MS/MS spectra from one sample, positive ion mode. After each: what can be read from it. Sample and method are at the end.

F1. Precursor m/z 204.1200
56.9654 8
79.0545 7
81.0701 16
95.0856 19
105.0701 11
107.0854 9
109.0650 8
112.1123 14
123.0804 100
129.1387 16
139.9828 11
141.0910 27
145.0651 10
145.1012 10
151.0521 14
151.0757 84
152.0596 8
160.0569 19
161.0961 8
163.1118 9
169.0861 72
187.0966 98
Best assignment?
Not annotated. RT 1.9 min.

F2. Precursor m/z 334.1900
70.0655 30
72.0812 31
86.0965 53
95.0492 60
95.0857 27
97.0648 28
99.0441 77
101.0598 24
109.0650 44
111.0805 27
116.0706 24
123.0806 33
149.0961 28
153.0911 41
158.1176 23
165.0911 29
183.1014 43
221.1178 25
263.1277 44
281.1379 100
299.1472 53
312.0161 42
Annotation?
Fragments with one fitting formula: 116.0706 C5H10NO2+, 95.0857 C7H11+, 86.0965 C5H12N+, 72.0812 C4H10N+, 70.0655 C4H8N+. Often a marker: 86.0965 (leucine or isoleucine immonium), 70.0655 (proline immonium); isomers are possible. RT 1.9 min.

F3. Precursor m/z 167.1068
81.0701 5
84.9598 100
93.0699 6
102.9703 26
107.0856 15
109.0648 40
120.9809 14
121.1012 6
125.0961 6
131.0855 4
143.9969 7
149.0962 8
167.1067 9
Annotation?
C10H15O2+; most likely C10H14O2 as [M+H]+. No structure assigned. Much of the strong signal is not assigned to this ion. RT 1.9 min.

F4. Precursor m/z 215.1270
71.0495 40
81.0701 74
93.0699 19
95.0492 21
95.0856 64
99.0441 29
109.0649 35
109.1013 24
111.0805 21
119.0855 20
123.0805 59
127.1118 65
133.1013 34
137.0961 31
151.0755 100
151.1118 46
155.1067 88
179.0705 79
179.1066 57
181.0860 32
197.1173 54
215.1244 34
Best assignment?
Precursor loses H2O to 197.1173, 2 H2O to 179.1066, C2H4O2 to 155.1067, CH2O2 + H2O to 151.1118. Fragments with one fitting formula: 109.1013 C8H13+, 95.0856 C7H11+, 93.0699 C7H9+, 81.0701 C6H9+. RT 2.0 min.

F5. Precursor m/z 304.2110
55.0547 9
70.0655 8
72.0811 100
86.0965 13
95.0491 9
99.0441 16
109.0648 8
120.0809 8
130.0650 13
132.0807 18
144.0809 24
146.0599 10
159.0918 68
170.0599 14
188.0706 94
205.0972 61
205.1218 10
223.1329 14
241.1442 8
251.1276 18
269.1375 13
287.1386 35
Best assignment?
Ion formula probably C15H30NO5+. A better scan would help confirm this. Much of the strong signal is not assigned to this ion. RT 2.0 min.

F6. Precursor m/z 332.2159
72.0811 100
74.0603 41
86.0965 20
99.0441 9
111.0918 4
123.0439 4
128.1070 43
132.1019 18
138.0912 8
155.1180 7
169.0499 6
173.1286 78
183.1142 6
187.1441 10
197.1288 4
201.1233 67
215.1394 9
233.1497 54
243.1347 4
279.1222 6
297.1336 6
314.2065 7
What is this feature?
C15H30N3O5+; most likely C15H29N3O5 as [M+H]+. No structure assigned. A better scan would help confirm this. RT 2.0 min.
Assigned peaks: m/z 314.2065 C15H28N3O4+ (loss of H2O); m/z 243.1347 C11H19N2O4+ (loss of C4H11NO); m/z 233.1497 C10H21N2O4+ (loss of C5H9NO); m/z 215.1394 C10H19N2O3+; m/z 201.1233 C9H17N2O3+; m/z 197.1288 C10H17N2O2+; m/z 187.1441 C9H19N2O2+; m/z 183.1142 C9H15N2O2+; m/z 173.1286 C8H17N2O2+; m/z 169.0499 C8H9O4+; m/z 155.1180 C8H15N2O+; m/z 138.0912 C8H12NO+; m/z 132.1019 C6H14NO2+; m/z 128.1070 C7H14NO+; m/z 123.0439 C7H7O2+; m/z 111.0918 C6H11N2+; m/z 99.0441 C5H7O2+; m/z 86.0965 C5H12N+; m/z 74.0603 C3H8NO+; m/z 72.0811 C4H10N+
Chance of each structure for C15H29N3O5 [M+H]+: 5% Leu-Thr-Val, CC(C)CC(N)C(=O)NC(C(=O)NC(C(=O)O)C(C)C)C(C)O; 5% Val-Thr-Leu, CC(C)CC(NC(=O)C(NC(=O)C(N)C(C)C)C(C)O)C(=O)O; 90% none of these

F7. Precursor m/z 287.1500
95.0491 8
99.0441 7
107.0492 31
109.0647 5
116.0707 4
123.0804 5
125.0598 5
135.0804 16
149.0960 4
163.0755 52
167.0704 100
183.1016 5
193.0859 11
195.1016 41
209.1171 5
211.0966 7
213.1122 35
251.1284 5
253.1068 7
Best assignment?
C14H23O6+; most likely C14H22O6 as [M+H]+. No structure assigned. RT 2.0 min.
Assigned peaks: m/z 253.1068 C13H17O5+ (loss of CH6O); m/z 251.1284 C14H19O4+ (loss of 2 H2O); m/z 213.1122 C11H17O4+ (loss of C3H6O2); m/z 211.0966 C11H15O4+ (loss of C3H8O2); m/z 209.1171 C12H17O3+ (loss of C2H6O3); m/z 195.1016 C11H15O3+ (loss of C3H8O3); m/z 193.0859 C11H13O3+ (loss of C3H10O3); m/z 183.1016 C10H15O3+; m/z 167.0704 C9H11O3+; m/z 125.0598 C7H9O2+; m/z 109.0647 C7H9O+; m/z 107.0492 C7H7O+; m/z 99.0441 C5H7O2+; m/z 95.0491 C6H7O+
Chance of each structure for C14H22O6 [M+H]+: 13% COc1cc(CCCO)cc(OC)c1OC(CO)CO; 87% none of these

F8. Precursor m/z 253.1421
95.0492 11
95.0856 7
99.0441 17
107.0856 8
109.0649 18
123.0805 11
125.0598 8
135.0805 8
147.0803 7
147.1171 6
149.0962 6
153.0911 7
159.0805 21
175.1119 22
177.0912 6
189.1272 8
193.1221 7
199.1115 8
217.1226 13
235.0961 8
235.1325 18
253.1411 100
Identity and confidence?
Precursor loses H2O to 235.1325, 3 H2O to 199.1115, C2H4O2 to 193.1221, CH2O2 + H2O to 189.1272. Ranked ion formulas (unconfirmed): C14H21O4+ 0.87. Top candidate: [M+H]+ of C14H20O4. If C14H21O4+: fragment formulas: 235.1325 C14H19O3+, 217.1226 C14H17O2+, 199.1115 C14H15O+, 193.1221 C12H17O2+, 189.1272 C13H17O+, 177.0912 C11H13O2+, 175.1119 C12H15O+, 159.0805 C11H11O+, 153.0911 C9H13O2+, 147.1171 C11H15+, 147.0803 C10H11O+, 125.0598 C7H9O2+, 109.0649 C7H9O+, 107.0856 C8H11+, 99.0441 C5H7O2+, 95.0856 C7H11+, 95.0492 C6H7O+. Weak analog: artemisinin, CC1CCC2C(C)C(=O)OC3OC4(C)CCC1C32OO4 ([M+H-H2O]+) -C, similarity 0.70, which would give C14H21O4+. RT 2.0 min.

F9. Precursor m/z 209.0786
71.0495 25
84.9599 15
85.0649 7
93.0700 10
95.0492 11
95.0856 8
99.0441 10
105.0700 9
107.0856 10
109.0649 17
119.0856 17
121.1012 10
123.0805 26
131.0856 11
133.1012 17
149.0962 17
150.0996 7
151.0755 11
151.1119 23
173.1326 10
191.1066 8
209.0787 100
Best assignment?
Fragments with one fitting formula: 107.0856 C8H11+, 95.0856 C7H11+, 93.0700 C7H9+. RT 2.0 min.

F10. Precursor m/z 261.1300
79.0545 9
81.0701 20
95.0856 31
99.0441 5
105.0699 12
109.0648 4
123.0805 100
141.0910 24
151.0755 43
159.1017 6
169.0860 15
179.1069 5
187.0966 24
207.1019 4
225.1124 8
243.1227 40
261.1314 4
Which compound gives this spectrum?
[M+Na]+ of C10H22O6; best candidate, uncertain: pentaethylene glycol, OCCOCCOCCOCCOCCO. This ion alone may not settle the call. RT 2.0 min.
Assigned peaks: m/z 261.1314 C10H22NaO6+ precursor; m/z 187.0966 C9H15O4+ (loss of CH7NaO2); m/z 169.0860 C9H13O3+ (loss of CH9NaO3); m/z 159.1017 C8H15O3+; m/z 151.0755 C9H11O2+; m/z 141.0910 C8H13O2+; m/z 109.0648 C7H9O+; m/z 105.0699 C8H9+; m/z 99.0441 C5H7O2+; m/z 95.0856 C7H11+; m/z 81.0701 C6H9+; m/z 79.0545 C6H7+

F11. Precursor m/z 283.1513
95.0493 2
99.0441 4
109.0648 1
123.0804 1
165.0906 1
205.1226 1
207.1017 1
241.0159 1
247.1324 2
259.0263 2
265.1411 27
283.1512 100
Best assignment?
Ion formula probably C13H24NaO5+. A better scan would help confirm this. RT 2.0 min.
Assigned peaks: m/z 283.1512 C13H24NaO5+ precursor; m/z 265.1411 C13H22NaO4+ (loss of H2O); m/z 205.1226 C13H17O2+ (loss of H7NaO3); m/z 165.0906 C10H13O2+; m/z 109.0648 C7H9O+; m/z 99.0441 C5H7O2+; m/z 95.0493 C6H7O+

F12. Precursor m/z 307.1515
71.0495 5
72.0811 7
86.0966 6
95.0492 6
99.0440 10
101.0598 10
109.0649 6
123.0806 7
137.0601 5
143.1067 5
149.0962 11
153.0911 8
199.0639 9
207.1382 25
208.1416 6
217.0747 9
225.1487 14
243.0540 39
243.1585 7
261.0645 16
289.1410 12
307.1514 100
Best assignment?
Precursor loses H2O to 289.1410. Fragments with one fitting formula: 86.0966 C5H12N+, 72.0811 C4H10N+. Often a marker: 86.0966 (leucine or isoleucine immonium); isomers are possible. RT 2.0 min.

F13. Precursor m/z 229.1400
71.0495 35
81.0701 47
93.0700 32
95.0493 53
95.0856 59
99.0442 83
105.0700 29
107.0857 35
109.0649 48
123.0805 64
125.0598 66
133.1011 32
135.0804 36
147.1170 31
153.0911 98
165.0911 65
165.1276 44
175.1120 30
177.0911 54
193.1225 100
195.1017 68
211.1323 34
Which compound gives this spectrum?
Unknown. RT 2.1 min.

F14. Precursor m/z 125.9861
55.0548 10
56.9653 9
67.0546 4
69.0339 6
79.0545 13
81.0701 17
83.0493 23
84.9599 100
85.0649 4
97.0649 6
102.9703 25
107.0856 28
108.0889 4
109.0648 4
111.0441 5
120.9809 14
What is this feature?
Not annotated. RT 2.1 min.

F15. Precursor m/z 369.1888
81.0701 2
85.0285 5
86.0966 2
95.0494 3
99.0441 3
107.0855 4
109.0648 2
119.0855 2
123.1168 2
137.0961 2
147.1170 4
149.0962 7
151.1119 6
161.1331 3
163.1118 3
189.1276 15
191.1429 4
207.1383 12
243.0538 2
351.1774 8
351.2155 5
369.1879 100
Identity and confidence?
Precursor loses H2O to 351.1774, C6H12O6 to 189.1276. Fragments with one fitting formula: 161.1331 C12H17+, 147.1170 C11H15+, 123.1168 C9H15+, 119.0855 C9H11+, 107.0855 C8H11+, 86.0966 C5H12N+, 85.0285 C4H5O2+, 81.0701 C6H9+. Ranked ion formulas (unconfirmed): C14H29N2O9+ 0.12. RT 2.1 min.

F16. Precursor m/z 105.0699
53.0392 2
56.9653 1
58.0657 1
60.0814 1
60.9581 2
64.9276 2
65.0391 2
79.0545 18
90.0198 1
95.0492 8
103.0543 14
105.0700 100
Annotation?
Ion formula C8H9+; adduct and structure open. RT 2.1 min.

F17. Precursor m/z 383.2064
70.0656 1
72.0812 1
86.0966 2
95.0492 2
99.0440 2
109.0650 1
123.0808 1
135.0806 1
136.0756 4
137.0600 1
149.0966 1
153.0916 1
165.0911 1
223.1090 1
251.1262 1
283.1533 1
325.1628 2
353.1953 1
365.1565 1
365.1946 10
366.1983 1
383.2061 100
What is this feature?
Precursor loses H2O to 365.1946. Fragments with one fitting formula: 86.0966 C5H12N+, 72.0812 C4H10N+, 70.0656 C4H8N+. Often a marker: 86.0966 (leucine or isoleucine immonium); isomers are possible. Ranked ion formulas (unconfirmed): C14H32N4O6P+ 0.11. RT 2.1 min.

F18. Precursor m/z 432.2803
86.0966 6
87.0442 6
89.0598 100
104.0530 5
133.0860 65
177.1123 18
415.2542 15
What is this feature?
[M+NH4]+ of C18H38O10, probably Nonaethylene glycol, OCCOCCOCCOCCOCCOCCOCCOCCOCCO. Likely class: Organooxygen compounds. RT 2.1 min.
Assigned peaks: m/z 415.2542 C18H39O10+ (loss of NH3); m/z 177.1123 C8H17O4+; m/z 89.0598 C4H9O2+; m/z 87.0442 C4H7O2+
Chance of each structure for C18H38O10 [M+NH4]+: 87% Nonaethylene glycol, OCCOCCOCCOCCOCCOCCOCCOCCOCCO; 13% none of these

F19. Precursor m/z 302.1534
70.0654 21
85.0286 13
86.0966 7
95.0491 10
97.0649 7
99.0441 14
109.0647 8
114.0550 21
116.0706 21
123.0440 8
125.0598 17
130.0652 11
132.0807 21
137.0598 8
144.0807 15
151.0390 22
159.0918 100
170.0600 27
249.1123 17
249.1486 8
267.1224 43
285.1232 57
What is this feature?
Fragments with one fitting formula: 144.0807 C10H10N+, 132.0807 C9H10N+, 130.0652 C9H8N+, 116.0706 C5H10NO2+, 114.0550 C5H8NO2+, 86.0966 C5H12N+, 85.0286 C4H5O2+, 70.0654 C4H8N+. Often a marker: 70.0654 (proline immonium); isomers are possible. RT 2.2 min.

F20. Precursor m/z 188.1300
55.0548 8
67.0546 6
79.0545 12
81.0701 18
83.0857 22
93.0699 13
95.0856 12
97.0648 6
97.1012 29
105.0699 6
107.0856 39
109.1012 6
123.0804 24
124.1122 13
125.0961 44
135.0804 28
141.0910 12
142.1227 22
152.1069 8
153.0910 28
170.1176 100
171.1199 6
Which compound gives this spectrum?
C9H18NO3+; most likely C9H17NO3 as [M+H]+. No structure assigned. RT 2.2 min.
Assigned peaks: m/z 170.1176 C9H16NO2+ (loss of H2O); m/z 153.0910 C9H13O2+ (loss of H2O + NH3); m/z 152.1069 C9H14NO+ (loss of 2 H2O); m/z 142.1227 C8H16NO+ (loss of CH2O2); m/z 141.0910 C8H13O2+ (loss of CH5NO); m/z 124.1122 C8H14N+ (loss of CH2O2 + H2O); m/z 109.1012 C8H13+ (loss of CH5NO3); m/z 107.0856 C8H11+ (loss of CH7NO3); m/z 105.0699 C8H9+ (loss of CH9NO3); m/z 97.1012 C7H13+ (loss of C2H5NO3); m/z 97.0648 C6H9O+ (loss of C3H9NO2); m/z 95.0856 C7H11+ (loss of C2H7NO3); m/z 93.0699 C7H9+ (loss of C2H9NO3); m/z 83.0857 C6H11+; m/z 81.0701 C6H9+; m/z 79.0545 C6H7+; m/z 67.0546 C5H7+; m/z 55.0548 C4H7+

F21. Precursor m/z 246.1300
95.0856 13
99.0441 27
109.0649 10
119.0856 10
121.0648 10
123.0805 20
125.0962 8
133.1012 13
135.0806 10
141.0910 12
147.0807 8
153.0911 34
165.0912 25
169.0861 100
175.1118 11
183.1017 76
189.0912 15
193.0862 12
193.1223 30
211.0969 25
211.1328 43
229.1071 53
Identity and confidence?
Fragments with one fitting formula: 119.0856 C9H11+, 95.0856 C7H11+. RT 2.2 min.

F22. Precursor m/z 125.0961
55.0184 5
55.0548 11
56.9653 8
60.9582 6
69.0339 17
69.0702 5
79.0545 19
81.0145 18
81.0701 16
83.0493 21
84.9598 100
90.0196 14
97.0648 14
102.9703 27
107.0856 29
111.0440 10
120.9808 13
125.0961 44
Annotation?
C8H13O+; most likely C8H12O as [M+H]+. No structure assigned. RT 2.2 min.

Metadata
Organism: Homo sapiens
Mass spectrometer: Q Exactive
Clinical group: healthy
Method: C18 positive ESI, Q Exactive
Material: vagina
Extract: ethanol-water (9:1)
Data set: Amerindians UrbanizationGradient
